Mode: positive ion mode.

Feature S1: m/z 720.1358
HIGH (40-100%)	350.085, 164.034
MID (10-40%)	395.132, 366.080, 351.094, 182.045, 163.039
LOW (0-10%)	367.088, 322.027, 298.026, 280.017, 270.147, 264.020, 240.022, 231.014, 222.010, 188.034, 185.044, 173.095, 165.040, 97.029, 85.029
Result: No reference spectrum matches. Ranked ion formulas (unconfirmed): C38H26NO14+ (score 0.13, explains 100%). It comes off at 1.7 min.

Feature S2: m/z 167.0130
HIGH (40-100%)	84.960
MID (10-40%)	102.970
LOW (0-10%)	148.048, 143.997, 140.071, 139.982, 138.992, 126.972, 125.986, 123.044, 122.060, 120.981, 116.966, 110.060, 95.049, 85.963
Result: Likely inorganic or metal-containing ion. It comes off at 1.8 min.

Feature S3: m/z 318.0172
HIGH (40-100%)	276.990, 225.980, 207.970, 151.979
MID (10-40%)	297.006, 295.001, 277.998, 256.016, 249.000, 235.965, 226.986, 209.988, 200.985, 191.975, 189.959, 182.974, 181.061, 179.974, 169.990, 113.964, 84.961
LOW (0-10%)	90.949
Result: Reads as iron adduct ion (FeC12H12N3O4+). It comes off at 1.8 min.

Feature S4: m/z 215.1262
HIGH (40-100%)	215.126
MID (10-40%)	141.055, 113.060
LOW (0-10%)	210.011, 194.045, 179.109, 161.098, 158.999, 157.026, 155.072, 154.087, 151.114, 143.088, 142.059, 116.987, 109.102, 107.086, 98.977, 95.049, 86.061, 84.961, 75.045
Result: Tentative composition C9H20NaO4+. Another ion of the same compound would help confirm this. It comes off at 1.8 min.

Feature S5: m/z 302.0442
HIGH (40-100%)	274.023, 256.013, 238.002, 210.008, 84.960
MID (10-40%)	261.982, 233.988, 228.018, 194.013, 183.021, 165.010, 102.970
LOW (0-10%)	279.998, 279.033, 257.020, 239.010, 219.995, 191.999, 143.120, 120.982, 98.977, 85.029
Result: Reads as calcium adduct ion (CaC12H15O5Na+). It comes off at 1.8 min.

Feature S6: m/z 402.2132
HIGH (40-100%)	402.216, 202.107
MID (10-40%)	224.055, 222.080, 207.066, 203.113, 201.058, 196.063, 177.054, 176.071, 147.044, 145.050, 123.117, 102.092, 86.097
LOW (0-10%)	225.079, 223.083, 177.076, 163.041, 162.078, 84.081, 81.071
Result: C19H32NO8+; most likely C19H31NO8 as [M+H]+. No structure assigned. A better scan would help confirm this. It comes off at 1.8 min.
Assigned peaks: m/z 402.216 precursor; m/z 207.066 C11H11O4+; m/z 202.107 C9H16NO4+; m/z 177.054 C10H9O3+; m/z 176.071 C10H10NO2+; m/z 147.044 C9H7O2+; m/z 145.050 C6H9O4+; m/z 123.117 C9H15+; m/z 102.092 C5H12NO+; m/z 86.097 C5H12N+; m/z 84.081 C5H10N+; m/z 81.071 C6H9+
Candidates for C19H31NO8 [M+H]+, with the chance of each: CC1(C)CC(OC(=O)CCC(=O)O)CC(C)(C)N1CCOC(=O)CCC(=O)O (in silico), p=0.18; other, p=0.82

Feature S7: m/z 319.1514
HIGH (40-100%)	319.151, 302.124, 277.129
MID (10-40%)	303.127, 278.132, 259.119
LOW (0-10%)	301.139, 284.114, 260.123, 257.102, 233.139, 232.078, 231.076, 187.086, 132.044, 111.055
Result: Tentative composition C14H19N6O3+. It comes off at 1.7 min.
Assigned peaks: m/z 319.151 precursor; m/z 302.124 C14H16N5O3+; m/z 284.114 C14H14N5O2+; m/z 277.129 C13H17N4O3+; m/z 259.119 C13H15N4O2+; m/z 233.139 C12H17N4O+; m/z 231.076 C12H11N2O3+

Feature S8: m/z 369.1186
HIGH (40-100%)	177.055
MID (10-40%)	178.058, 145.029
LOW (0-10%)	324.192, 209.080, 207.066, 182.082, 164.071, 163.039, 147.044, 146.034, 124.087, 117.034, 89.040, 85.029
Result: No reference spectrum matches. Ranked ion formulas (unconfirmed): C18H17N4O5+ (score 0.10, explains 87%). It comes off at 1.8 min.

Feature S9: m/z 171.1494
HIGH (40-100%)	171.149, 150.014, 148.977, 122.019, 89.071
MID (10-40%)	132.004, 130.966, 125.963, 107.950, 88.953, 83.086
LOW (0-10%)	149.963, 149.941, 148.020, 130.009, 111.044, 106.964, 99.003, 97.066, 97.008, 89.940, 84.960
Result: Tentative composition C9H19N2O+. This spectrum alone may not be enough to confirm it. Much of the strong signal is not assigned to this ion. It comes off at 1.8 min.

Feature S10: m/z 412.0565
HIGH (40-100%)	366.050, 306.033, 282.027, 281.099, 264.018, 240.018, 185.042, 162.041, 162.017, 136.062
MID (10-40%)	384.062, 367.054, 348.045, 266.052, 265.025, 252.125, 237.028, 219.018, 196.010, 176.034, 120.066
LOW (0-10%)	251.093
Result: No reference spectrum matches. No formula scored well. Mass differences fit CO to 384.062, CH2O2 to 366.050. Low-mass fragments fit 120.066 C4H10NO3+. It comes off at 1.7 min.

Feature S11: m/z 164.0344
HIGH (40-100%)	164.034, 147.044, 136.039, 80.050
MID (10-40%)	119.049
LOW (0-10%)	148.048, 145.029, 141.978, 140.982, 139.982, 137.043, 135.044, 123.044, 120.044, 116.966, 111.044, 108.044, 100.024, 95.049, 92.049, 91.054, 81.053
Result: Tentative composition C8H6NO3+. It comes off at 1.8 min.
Assigned peaks: m/z 164.034 precursor; m/z 136.039 C7H6NO2+; m/z 108.044 C6H6NO+; m/z 80.050 C5H6N+

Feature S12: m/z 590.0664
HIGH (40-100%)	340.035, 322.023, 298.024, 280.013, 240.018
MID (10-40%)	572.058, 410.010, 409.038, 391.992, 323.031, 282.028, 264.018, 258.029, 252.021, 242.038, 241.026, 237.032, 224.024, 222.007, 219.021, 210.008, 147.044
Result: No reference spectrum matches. Ranked ion formulas (unconfirmed): C18H26NO17P2+ (score 0.54, explains 100%); C23H22NNaO14P+ (score 0.29, explains 100%). Assuming C18H26NO17P2+: fragment formulas: 572.058 C18H24NO16P2+, 410.010 C5H18NO16P2+, 323.031 C14H12O7P+, 322.023 C10H14NO7P2+, 298.024 C8H14NO7P2+, 282.028 C8H14NO6P2+, 264.018 C8H12NO5P2+, 258.029 C6H14NO6P2+, 241.026 C10H10O5P+, 240.018 C6H12NO5P2+, 237.032 C11H10O4P+, 224.024 C6H12NO4P2+, 222.007 C6H10NO4P2+, 219.021 C11H8O3P+, 210.008 C5H10NO4P2+, 147.044 C9H7O2+. Mass differences fit H2O to 572.058. It comes off at 1.7 min.

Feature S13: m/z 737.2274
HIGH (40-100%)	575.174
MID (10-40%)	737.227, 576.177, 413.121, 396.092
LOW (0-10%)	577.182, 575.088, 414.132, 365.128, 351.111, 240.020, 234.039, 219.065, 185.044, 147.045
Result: C32H42NaO18+; most likely C32H42O18 as [M+Na]+. No structure assigned. It comes off at 1.8 min.
Assigned peaks: m/z 737.227 precursor; m/z 575.174 C26H32NaO13+; m/z 413.121 C20H22NaO8+

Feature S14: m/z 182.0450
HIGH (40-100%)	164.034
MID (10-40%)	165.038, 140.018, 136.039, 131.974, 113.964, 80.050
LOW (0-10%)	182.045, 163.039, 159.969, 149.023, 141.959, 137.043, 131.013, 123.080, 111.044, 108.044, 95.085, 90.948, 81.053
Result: [M+H]+ of C8H7NO4; probably DIBOA, O=C1C(O)Oc2ccccc2N1O or a near isomer. It comes off at 1.8 min.
Assigned peaks: m/z 182.045 precursor; m/z 164.034 C8H6NO3+; m/z 136.039 C7H6NO2+; m/z 108.044 C6H6NO+; m/z 80.050 C5H6N+
Candidates for C8H7NO4 [M+H]+, with the chance of each: DIBOA, O=C1C(O)Oc2ccccc2N1O, p=0.37; O=C1Nc2ccc(O)cc2OC1O, p=0.04; other, p=0.59

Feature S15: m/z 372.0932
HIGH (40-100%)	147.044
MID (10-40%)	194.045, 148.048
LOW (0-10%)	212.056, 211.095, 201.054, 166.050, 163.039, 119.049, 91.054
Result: Tentative composition C15H18NO10+. It comes off at 1.8 min.
Assigned peaks: m/z 194.045 C9H8NO4+; m/z 166.050 C8H8NO3+; m/z 147.044 C9H7O2+; m/z 119.049 C8H7O+
Candidates for C15H14O10 [M+NH4]+, with the chance of each: O=C(O)CC(O)(C(=O)O)C(OC(=O)C=Cc1ccc(O)cc1)C(=O)O, p=0.30; other, p=0.70

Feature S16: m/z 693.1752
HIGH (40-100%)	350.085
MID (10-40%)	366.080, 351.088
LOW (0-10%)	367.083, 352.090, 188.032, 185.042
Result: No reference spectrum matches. No formula scored well. It comes off at 1.7 min.

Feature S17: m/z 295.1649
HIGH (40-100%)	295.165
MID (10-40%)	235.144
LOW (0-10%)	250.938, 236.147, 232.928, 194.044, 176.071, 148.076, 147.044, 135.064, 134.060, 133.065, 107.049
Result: Tentatively H-Tyr-Leu-OH, CC(C)CC(NC(=O)C(N)Cc1ccc(O)cc1)C(=O)O or a related isomer (C15H22N2O4, [M+H]+). A better scan would help confirm this. It comes off at 1.8 min.
Assigned peaks: m/z 295.165 precursor; m/z 235.144 C13H19N2O2+; m/z 176.071 C10H10NO2+; m/z 148.076 C9H10NO+; m/z 134.060 C8H8NO+; m/z 107.049 C7H7O+
Candidates for C15H22N2O4 [M+H]+, with the chance of each: H-Tyr-Leu-OH, CC(C)CC(NC(=O)C(N)Cc1ccc(O)cc1)C(=O)O, p=0.05; H-Tyr-Ile-OH, CCC(C)C(NC(=O)C(N)Cc1ccc(O)cc1)C(=O)O, p=0.05; CCCCC(NC(=O)C(N)Cc1ccc(O)cc1)C(=O)O, p=0.03; other, p=0.87

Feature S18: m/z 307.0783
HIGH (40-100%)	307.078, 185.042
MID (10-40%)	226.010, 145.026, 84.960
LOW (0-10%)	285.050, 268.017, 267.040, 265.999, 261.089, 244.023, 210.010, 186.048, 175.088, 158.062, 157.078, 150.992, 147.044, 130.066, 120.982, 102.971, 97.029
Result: Reads as calcium adduct ion (CaC13H19N2O2S+). It comes off at 1.8 min.

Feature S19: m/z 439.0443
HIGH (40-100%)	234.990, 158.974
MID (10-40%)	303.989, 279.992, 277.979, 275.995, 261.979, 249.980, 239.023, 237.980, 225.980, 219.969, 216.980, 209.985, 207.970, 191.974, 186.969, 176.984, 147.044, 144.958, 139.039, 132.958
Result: Likely inorganic or metal-containing ion. It comes off at 1.7 min.

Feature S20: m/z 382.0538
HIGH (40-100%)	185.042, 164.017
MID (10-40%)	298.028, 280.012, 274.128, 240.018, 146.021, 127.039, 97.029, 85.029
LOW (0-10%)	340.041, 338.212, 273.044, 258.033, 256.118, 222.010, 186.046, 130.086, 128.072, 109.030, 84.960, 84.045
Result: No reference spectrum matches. No formula scored well. Low-mass fragments fit 130.086 C6H12NO2+, 127.039 C6H7O3+, 97.029 C5H5O2+, 85.029 C4H5O2+. It comes off at 1.7 min.

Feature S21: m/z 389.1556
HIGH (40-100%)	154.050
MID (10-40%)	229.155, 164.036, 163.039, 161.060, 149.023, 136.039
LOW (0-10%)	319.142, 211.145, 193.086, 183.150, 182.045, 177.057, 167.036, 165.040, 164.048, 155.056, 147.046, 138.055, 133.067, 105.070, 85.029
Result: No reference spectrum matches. Ranked ion formulas (unconfirmed): C16H25N2O9+ (score 0.61, explains 91%). Assuming C16H25N2O9+: fragment formulas: 229.155 C11H21N2O3+, 211.145 C11H19N2O2+, 193.086 C11H13O3+, 182.045 C8H8NO4+, 163.039 C9H7O3+, 161.060 C10H9O2+, 154.050 C7H8NO3+, 149.023 C8H5O3+, 138.055 C7H8NO2+, 136.039 C7H6NO2+, 85.029 C4H5O2+. It comes off at 1.7 min.

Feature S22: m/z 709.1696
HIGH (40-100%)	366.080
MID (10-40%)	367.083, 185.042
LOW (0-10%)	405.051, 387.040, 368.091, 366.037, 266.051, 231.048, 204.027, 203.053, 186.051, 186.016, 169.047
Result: Tentative composition C28H34N2NaO18+. It comes off at 1.7 min.
Assigned peaks: m/z 366.080 C14H17NNaO9+; m/z 185.042 C6H10NaO5+

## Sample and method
Sample origin: Zea mays
Mass spectrometer: Q-Exactive
Preparation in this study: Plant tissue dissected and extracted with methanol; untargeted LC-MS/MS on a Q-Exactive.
Treatment: untreated control
Material: corn plant tissue
Extract: methanol
Project: Corn-Bacillus Interaction V
